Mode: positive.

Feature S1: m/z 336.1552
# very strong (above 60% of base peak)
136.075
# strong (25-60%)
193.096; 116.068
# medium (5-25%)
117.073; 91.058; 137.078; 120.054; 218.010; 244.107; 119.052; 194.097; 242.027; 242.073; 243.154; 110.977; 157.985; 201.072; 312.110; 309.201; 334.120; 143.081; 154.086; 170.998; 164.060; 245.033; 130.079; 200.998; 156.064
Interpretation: C16H22N3O5+; most likely C16H21N3O5 as [M+H]+. No structure assigned. RT 2.6 min.
Assigned peaks: 244.107: C13H14N3O2+ loss of C3H8O3; 193.096: C10H13N2O2+ loss of C6H9NO3; 156.064: C7H10NO3+ loss of C9H12N2O2; 154.086: C8H12NO2+ loss of C8H10N2O3; 143.081: C6H11N2O2+ loss of C10H11NO3; 136.075: C8H10NO+; 120.054: C6H6N3+
Ranked candidates for C16H21N3O5 [M+H]+: Gly-Tyr-Pro, NCC(=O)NC(Cc1ccc(O)cc1)C(=O)N1CCCC1C(=O)O (0.22); Tyr-Gly-Pro, NC(Cc1ccc(O)cc1)C(=O)NCC(=O)N1CCCC1C(=O)O (0.07); NCC(=O)NC(Cc1cccc(O)c1)C(=O)N1CCCC1C(=O)O (in silico) (0.04); none of these (0.67)

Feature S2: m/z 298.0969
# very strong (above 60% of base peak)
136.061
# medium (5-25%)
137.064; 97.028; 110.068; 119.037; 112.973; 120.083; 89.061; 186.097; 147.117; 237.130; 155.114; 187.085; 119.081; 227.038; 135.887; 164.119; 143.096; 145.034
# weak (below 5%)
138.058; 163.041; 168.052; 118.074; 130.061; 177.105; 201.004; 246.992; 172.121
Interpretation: [M+H]+ of C11H15N5O3S; best candidate, uncertain: 5'-methylthioadenosine, CSCC1OC(n2cnc3c(N)ncnc32)C(O)C1O. Likely class: 5'-deoxyribonucleosides. RT 2.7 min.
Assigned peaks: 227.038: C11H7N4S+ loss of H9NO3; 186.097: C6H12N5O2+ loss of C5H4OS; 164.119: C9H14N3+ loss of C2H2N2O3S; 138.058: C4H12NO2S+ loss of C7H4N4O; 136.061: C5H6N5+ loss of C6H10O3S; 130.061: C4H8N3O2+ loss of C7H8N2OS; 119.081: C4H11N2O2+ loss of C7H5N3OS; 97.028: C5H5O2+
Ranked candidates for C11H15N5O3S [M+H]+: 5'-methylthioadenosine, CSCC1OC(n2cnc3c(N)ncnc32)C(O)C1O (0.56); CSC1C(O)C(CO)OC1n1cnc2c(N)ncnc21 (0.12); CC1(n2cnc3c(N)ncnc32)OC(CO)C(O)C1S (0.04); none of these (0.28)

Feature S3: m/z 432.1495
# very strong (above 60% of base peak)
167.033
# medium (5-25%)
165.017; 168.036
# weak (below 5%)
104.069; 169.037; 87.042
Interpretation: Ion formula probably C18H26NO11+. RT 2.8 min.
Assigned peaks: 167.033: C8H7O4+; 165.017: C8H5O4+

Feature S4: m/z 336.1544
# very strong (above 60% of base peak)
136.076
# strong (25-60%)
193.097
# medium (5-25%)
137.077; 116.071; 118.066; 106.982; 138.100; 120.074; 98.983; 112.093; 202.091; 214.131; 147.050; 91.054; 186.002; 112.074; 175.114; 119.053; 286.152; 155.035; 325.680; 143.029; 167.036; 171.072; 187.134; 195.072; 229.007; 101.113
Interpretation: Ion formula probably C16H22N3O5+. RT 3.0 min.
Assigned peaks: 193.097: C10H13N2O2+ loss of C6H9NO3; 136.076: C8H10NO+; 116.071: C5H10NO2+; 112.074: C6H10NO+; 91.054: C7H7+
Ranked candidates for C16H21N3O5 [M+H]+: Gly-Tyr-Pro, NCC(=O)NC(Cc1ccc(O)cc1)C(=O)N1CCCC1C(=O)O (0.21); Tyr-Gly-Pro, NC(Cc1ccc(O)cc1)C(=O)NCC(=O)N1CCCC1C(=O)O (0.03); none of these (0.76)

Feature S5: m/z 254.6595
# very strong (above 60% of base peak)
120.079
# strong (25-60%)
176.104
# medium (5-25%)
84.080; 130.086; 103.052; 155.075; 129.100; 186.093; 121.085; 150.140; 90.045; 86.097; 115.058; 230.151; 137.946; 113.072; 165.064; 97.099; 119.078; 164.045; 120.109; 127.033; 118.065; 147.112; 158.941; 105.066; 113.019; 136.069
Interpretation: No confident formula. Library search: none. RT 3.0 min.

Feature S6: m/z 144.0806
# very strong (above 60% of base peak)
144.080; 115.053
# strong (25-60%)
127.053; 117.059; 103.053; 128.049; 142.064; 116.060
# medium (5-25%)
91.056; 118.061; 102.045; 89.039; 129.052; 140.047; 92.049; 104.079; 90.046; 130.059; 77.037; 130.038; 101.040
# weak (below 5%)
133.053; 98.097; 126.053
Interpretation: Composition C10H10N+; not identified further. This scan alone may not settle the call. RT 3.2 min.

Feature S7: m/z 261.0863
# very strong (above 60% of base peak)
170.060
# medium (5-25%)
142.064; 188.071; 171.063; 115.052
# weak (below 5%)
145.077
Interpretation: [M+H]+ of C13H12N2O4; best candidate, uncertain: O=C(O)C1Cc2c([nH]c3ccccc23)C(C(=O)O)N1. RT 3.3 min.
Assigned peaks: 188.071: C11H10NO2+ loss of C2H3NO2; 170.060: C11H8NO+ loss of C2H5NO3; 145.077: C9H9N2+ loss of C4H4O4; 142.064: C10H8N+ loss of C3H5NO4
Ranked candidates for C13H12N2O4 [M+H]+: O=C(O)C1Cc2c([nH]c3ccccc23)C(C(=O)O)N1 (0.57); none of these (0.43)

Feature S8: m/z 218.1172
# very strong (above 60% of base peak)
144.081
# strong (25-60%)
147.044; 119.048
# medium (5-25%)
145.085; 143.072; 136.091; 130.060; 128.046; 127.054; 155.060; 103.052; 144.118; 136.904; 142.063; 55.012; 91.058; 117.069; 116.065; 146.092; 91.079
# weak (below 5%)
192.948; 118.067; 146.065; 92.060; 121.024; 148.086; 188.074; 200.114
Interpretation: C13H16NO2+; most likely C13H15NO2 as [M+H]+. No structure assigned. RT 3.4 min.
Assigned peaks: 147.044: C9H7O2+ loss of C4H9N; 144.081: C10H10N+ loss of C3H6O2; 143.072: C10H9N+•; 127.054: C10H7+ loss of C3H9NO2; 119.048: C8H7O+ loss of C5H9NO; 117.069: C9H9+ loss of C4H7NO2
Ranked candidates for C13H15NO2 [M+H]+: ethyl 2-(1-methylindol-3-yl)acetate, CCOC(=O)Cc1cn(C)c2ccccc12 (0.17); none of these (0.83)

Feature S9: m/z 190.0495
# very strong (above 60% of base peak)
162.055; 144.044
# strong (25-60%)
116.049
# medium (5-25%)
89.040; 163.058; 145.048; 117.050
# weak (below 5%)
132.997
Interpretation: Ion formula probably C10H8NO3+. This spectrum alone may not be enough to confirm it. RT 3.4 min.
Assigned peaks: 162.055: C9H8NO2+ loss of CO; 144.044: C9H6NO+ loss of CH2O2; 116.049: C8H6N+ loss of C2H2O3
Ranked candidates for C10H7NO3 [M+H]+: Kynurenic acid, O=C(O)c1cc(=O)c2ccccc2[nH]1 (0.48); none of these (0.52)

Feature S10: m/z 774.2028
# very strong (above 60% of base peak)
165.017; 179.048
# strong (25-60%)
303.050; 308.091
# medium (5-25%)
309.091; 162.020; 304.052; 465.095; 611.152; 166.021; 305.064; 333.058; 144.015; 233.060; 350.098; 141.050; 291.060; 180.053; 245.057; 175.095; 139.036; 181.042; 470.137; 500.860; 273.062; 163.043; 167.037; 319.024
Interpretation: C31H40N3O18S+; most likely C31H39N3O18S as [M+H]+. No structure assigned. Likely class: Carboxylic acids and derivatives. RT 3.4 min.
Assigned peaks: 273.062: C8H17O8S+; 181.042: C8H9N2OS+; 167.037: C5H11O4S+; 165.017: C8H5O4+; 144.015: CH6NO7+; 141.050: C2H9N2O5+

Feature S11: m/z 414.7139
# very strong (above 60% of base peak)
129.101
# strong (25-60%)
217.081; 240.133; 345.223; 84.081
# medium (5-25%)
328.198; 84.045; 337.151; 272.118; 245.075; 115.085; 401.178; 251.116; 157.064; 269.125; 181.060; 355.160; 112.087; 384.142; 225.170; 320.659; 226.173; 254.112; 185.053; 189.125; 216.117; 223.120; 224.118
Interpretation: Small ions: 84.081 C5H10N+, 84.045 C4H6NO+. Often a marker: 84.081 (lysine or pipecolate immonium), 84.045 (glutamate or glutamine fragment); isomers are possible. No confident formula. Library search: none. RT 3.4 min.

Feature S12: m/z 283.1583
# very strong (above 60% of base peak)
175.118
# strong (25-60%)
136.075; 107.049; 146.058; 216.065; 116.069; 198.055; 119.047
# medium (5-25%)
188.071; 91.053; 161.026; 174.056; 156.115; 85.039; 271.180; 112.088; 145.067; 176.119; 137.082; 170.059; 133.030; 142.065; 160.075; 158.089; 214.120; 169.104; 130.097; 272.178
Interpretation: Small ions: 85.039 C3H5N2O+. No confident formula. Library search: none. RT 3.5 min.

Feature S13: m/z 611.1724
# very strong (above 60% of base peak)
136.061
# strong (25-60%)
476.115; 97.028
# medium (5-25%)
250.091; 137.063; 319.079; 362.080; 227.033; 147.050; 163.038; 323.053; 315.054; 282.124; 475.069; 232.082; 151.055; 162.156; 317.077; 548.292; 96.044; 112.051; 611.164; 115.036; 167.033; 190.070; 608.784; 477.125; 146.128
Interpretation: C21H28N10O10P+; most likely C21H27N10O10P as [M+H]+. No structure assigned. Likely class: Purine nucleotides. RT 3.5 min.
Assigned peaks: 611.164: C21H28N10O10P+ precursor; 151.055: C12H7+; 146.128: C6H16N3O+; 97.028: C5H5O2+; 96.044: C5H6NO+
Ranked candidates for C21H27N10O10P [M+H]+: COC1C(O)C(COP(=O)(O)OC2C(O)C(CO)OC2n2cnc3c(N)ncnc32)OC1n1cnc2c(N)ncnc21 (0.14); COC1C(O)C(COP(=O)(O)OCC2OC(n3cnc4c(N)ncnc43)C(O)C2O)OC1n1cnc2c(N)ncnc21 (0.08); Nc1ncnc2c1ncn2C1OC(COP(=O)(O)COC2C(O)C(CO)OC2n2cnc3c(N)ncnc32)C(O)C1O (0.07); COCC1OC(n2cnc3c(N)ncnc32)C(O)C1OP(=O)(O)OCC1OC(n2cnc3c(N)ncnc32)C(O)C1O (0.07); COCC1OC(n2cnc3c(N)ncnc32)C(OP(=O)(O)OCC2OC(n3cnc4c(N)ncnc43)C(O)C2O)C1O (0.07); none of these (0.57)

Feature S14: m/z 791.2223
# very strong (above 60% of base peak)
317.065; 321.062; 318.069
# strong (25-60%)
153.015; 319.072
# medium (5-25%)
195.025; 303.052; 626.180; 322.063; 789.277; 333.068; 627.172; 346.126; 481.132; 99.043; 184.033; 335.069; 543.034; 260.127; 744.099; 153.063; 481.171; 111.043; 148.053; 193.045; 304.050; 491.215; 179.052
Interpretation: Ion formula probably C33H43O22+. RT 3.5 min.
Assigned peaks: 626.180: C28H34O16+•; 491.215: C22H35O12+; 481.171: C23H29O11+; 481.132: C22H25O12+; 346.126: C15H22O9+•; 321.062: C15H13O8+; 317.065: C16H13O7+; 111.043: C6H7O2+; 99.043: C5H7O2+

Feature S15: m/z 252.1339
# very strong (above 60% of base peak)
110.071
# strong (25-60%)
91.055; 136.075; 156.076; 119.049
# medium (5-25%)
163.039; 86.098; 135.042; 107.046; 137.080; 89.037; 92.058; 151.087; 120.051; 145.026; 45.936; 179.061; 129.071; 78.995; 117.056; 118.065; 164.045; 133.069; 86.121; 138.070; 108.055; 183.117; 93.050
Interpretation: Tentative formulas, best first: C12H18N3O3+ 0.59. If C12H18N3O3+: fragment formulas: 164.045 C7H6N3O2+, 163.039 C9H7O3+, 156.076 C6H10N3O2+, 151.087 C8H11N2O+, 136.075 C8H10NO+, 119.049 C8H7O+, 118.065 C8H8N+, 110.071 C5H8N3+, 108.055 C5H6N3+, 91.055 C7H7+. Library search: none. RT 3.5 min.

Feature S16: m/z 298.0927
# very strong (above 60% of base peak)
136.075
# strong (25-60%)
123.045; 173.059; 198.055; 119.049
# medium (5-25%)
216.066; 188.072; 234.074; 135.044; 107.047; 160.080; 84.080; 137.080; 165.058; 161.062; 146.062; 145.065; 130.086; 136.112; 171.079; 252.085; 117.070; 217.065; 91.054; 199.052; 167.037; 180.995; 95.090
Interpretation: C13H16NO7+; most likely C13H15NO7 as [M+H]+. No structure assigned. RT 3.6 min.
Assigned peaks: 252.085: C12H14NO5+ loss of CH2O2; 234.074: C12H12NO4+ loss of CH2O2 + H2O; 216.066: C12H10NO3+ loss of CH6O4; 198.055: C12H8NO2+ loss of CH8O5; 173.059: C11H9O2+ loss of C2H7NO5; 171.079: C12H11O+ loss of CH5NO6; 145.065: C10H9O+ loss of C3H7NO6; 136.112: C9H14N+ loss of C4H2O7; 136.075: C8H10NO+ loss of C5H6O6; 135.044: C8H7O2+ loss of C5H9NO5; 130.086: C6H12NO2+ loss of C7H4O5; 123.045: C7H7O2+ loss of C6H9NO5; 119.049: C8H7O+ loss of C5H9NO6; 117.070: C9H9+ loss of C4H7NO7; 91.054: C7H7+; 84.080: C5H10N+
Ranked candidates for C13H15NO7 [M+H]+: O=C(O)CC(O)C(=O)NC(Cc1ccc(O)cc1)C(=O)O (0.39); none of these (0.61)

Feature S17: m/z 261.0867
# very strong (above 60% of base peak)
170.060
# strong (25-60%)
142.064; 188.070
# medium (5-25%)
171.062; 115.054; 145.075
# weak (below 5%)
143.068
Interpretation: [M+H]+ of C13H12N2O4; best candidate, uncertain: O=C(O)C1Cc2c([nH]c3ccccc23)C(C(=O)O)N1. RT 3.7 min.
Assigned peaks: 188.070: C11H10NO2+ loss of C2H3NO2; 170.060: C11H8NO+ loss of C2H5NO3; 145.075: C9H9N2+ loss of C4H4O4; 142.064: C10H8N+ loss of C3H5NO4; 115.054: C9H7+ loss of C4H6N2O4
Ranked candidates for C13H12N2O4 [M+H]+: O=C(O)C1Cc2c([nH]c3ccccc23)C(C(=O)O)N1 (0.59); none of these (0.41)

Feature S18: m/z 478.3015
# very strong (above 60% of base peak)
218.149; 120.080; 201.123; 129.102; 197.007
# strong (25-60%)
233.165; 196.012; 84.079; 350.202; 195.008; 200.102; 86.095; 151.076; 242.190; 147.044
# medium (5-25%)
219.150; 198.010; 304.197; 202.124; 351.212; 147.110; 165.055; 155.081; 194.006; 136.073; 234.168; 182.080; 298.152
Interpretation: Ion formula probably C24H40N5O5+. RT 3.7 min.
Assigned peaks: 351.212: C18H29N3O4+•; 304.197: C12H26N5O4+ loss of C12H14O; 242.190: C17H24N+; 233.165: C14H21N2O+; 218.149: C9H20N3O3+; 201.123: C9H17N2O3+; 200.102: C8H14N3O3+; 196.012: C7H4N2O5+•; 182.080: C9H12NO3+; 165.055: C9H9O3+; 155.081: C7H11N2O2+; 151.076: C9H11O2+; 147.044: C9H7O2+; 129.102: C6H13N2O+; 120.080: C8H10N+; 84.079: C5H10N+

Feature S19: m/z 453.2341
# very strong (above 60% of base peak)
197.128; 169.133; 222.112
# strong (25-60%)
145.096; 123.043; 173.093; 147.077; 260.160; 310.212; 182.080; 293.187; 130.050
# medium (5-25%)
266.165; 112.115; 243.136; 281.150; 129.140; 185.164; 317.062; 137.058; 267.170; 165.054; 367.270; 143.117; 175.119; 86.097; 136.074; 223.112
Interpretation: Small ions: 145.096 C6H13N2O2+, 130.050 C5H8NO3+, 86.097 C5H12N+. No confident formula. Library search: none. RT 3.7 min.

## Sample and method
Organism: Solanum tuberosum
Instrument: maXis Impact
Sample metadata: material: potato tuber; method: C18 reversed-phase, positive polarity, maXis Impact; flesh color: Purple; treatment: Steamed; strain: Purple Majesty
Data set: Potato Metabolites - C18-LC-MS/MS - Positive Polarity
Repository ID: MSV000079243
